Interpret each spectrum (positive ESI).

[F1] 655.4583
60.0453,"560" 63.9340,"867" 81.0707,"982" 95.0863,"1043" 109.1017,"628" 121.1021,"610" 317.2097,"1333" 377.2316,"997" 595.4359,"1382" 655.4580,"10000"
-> Small ions: 109.1017 C8H13+, 95.0863 C7H11+, 81.0707 C6H9+, 60.0453 C2H6NO+. Elutes at 491 s.

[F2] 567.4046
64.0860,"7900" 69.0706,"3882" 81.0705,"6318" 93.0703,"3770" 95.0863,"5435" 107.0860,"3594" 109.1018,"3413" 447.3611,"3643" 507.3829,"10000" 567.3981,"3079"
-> Small ions: 109.1018 C8H13+, 107.0860 C8H11+, 95.0863 C7H11+, 93.0703 C7H9+, 81.0705 C6H9+, 69.0706 C5H9+. Elutes at 494 s.

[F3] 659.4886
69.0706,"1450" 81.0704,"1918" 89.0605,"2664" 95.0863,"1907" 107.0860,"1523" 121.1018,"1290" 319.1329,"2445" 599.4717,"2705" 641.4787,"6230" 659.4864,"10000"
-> Small ions: 107.0860 C8H11+, 95.0863 C7H11+, 89.0605 C4H9O2+, 81.0704 C6H9+, 69.0706 C5H9+. Elutes at 494 s.

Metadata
Organism: Euphorbiaceae
MS platform: Q-Exactive Plus
Preparation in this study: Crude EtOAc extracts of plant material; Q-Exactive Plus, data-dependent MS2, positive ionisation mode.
Run details: extract: ethyl acetate; method: Q-Exactive Plus, ddMS2, positive mode; material: plant crude extract; setting: New Caledonia
Project: New Caledonian Euphorbiaceae part1
Keywords: euphorbiaceae, new-caledonia
